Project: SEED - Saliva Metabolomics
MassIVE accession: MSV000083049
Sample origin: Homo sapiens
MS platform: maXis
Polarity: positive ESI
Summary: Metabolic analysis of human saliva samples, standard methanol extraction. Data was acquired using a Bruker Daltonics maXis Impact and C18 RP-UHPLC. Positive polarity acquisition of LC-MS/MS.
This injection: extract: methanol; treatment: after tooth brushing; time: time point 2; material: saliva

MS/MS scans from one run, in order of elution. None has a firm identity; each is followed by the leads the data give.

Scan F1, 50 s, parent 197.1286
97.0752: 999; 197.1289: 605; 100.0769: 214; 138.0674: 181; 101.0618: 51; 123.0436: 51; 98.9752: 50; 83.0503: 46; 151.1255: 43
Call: Ion C10H17N2O2+, likely [M+H]+ of C10H16N2O2; structure open. A better scan would help confirm this.
Assigned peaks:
- 97.0752 C5H9N2+
- 123.0436 C7H7O2+ (C3H10N2 lost)
- 138.0674 C8H10O2+•
- 197.1289 C10H17N2O2+ (precursor)

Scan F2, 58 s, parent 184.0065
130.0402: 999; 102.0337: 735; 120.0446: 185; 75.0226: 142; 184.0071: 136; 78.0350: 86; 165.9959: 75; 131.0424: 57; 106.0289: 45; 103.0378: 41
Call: The ion is C7H6NO3S+. Likely class: Benzene and substituted derivatives.
Assigned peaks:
- 102.0337 C7H4N+ (H2O3S lost)
- 106.0289 C6H4NO+ (CH2O2S lost)
- 120.0446 C7H6NO+ (O2S lost)
- 165.9959 C7H4NO2S+ (H2O lost)
- 184.0071 C7H6NO3S+ (precursor)

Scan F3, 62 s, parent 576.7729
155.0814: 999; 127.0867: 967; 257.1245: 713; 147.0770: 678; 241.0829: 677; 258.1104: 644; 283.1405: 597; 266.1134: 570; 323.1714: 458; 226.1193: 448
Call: By mass alone: 127.0867 C6H11N2O+. No confident formula. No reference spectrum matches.

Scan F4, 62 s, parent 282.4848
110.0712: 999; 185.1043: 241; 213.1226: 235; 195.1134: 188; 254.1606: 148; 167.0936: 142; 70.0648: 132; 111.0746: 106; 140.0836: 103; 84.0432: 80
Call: By mass alone: 70.0648 C4H8N+. No confident formula. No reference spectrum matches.

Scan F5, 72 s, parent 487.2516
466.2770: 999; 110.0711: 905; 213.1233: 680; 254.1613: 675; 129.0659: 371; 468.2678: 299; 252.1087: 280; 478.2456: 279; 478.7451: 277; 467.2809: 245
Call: By mass alone: 129.0659 C5H9N2O2+, 110.0711 C5H8N3+. Commonly read as 110.0711 (histidine immonium), though other structures fit. No confident formula. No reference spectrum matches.

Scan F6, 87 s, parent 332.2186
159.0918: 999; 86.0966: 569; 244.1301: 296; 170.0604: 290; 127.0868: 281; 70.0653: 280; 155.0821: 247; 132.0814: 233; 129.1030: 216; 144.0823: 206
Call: Best ion formula, uncertain: C15H30N3O5+.
Chance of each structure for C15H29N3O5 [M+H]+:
- 0.13 Marimastat, CNC(=O)C(NC(=O)C(CC(C)C)C(O)C(=O)NO)C(C)(C)C
- 0.08 Ile-Ile-Ser, CCC(C)C(N)C(=O)NC(C(=O)NC(CO)C(=O)O)C(C)CC
- 0.07 Ile-Leu-Ser, CCC(C)C(N)C(=O)NC(CC(C)C)C(=O)NC(CO)C(=O)O
- 0.05 Leu-Ser-Leu, CC(C)CC(N)C(=O)NC(CO)C(=O)NC(CC(C)C)C(=O)O
- 0.05 Leu-Leu-Ser, CC(C)CC(N)C(=O)NC(CC(C)C)C(=O)NC(CO)C(=O)O
- 0.62 none of these
Assigned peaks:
- 70.0653 C4H8N+
- 86.0966 C5H12N+
- 127.0868 C6H11N2O+
- 129.1030 C6H13N2O+
- 132.0814 C9H10N+
- 155.0821 C7H11N2O2+
- 159.0918 C10H11N2+
- 170.0604 C11H8NO+
- 244.1301 C10H18N3O4+ (C5H12O lost)

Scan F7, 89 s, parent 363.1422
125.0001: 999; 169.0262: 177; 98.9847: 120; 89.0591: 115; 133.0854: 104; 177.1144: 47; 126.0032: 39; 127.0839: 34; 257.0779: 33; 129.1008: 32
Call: Tentatively hexaethylene glycol monophosphate, O=P(O)(O)OCCOCCOCCOCCOCCOCCO (C12H27O10P, [M+H]+).
Chance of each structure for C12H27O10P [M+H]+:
- 0.61 hexaethylene glycol monophosphate, O=P(O)(O)OCCOCCOCCOCCOCCOCCO
- 0.11 bis[2-[2-(2-hydroxyethoxy)ethoxy]ethyl] hydrogen phosphate, O=P(O)(OCCOCCOCCO)OCCOCCOCCO
- 0.28 none of these
Assigned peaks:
- 89.0591 C4H9O2+
- 98.9847 H4O4P+
- 125.0001 C2H6O4P+
- 169.0262 C4H10O5P+

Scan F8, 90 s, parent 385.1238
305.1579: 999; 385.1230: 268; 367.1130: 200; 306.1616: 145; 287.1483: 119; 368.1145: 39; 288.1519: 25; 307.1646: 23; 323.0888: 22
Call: [M+Na]+ of C12H27O10P, probably hexaethylene glycol monophosphate, O=P(O)(O)OCCOCCOCCOCCOCCOCCO. Likely class: Organic phosphoric acids and derivatives.
Chance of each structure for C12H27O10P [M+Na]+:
- 0.72 hexaethylene glycol monophosphate, O=P(O)(O)OCCOCCOCCOCCOCCOCCO
- 0.28 none of these
Assigned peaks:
- 305.1579 C12H26NaO7+ (HPO3 lost)
- 367.1130 C12H25NaO9P+ (H2O lost)
- 385.1230 C12H27NaO10P+ (precursor)
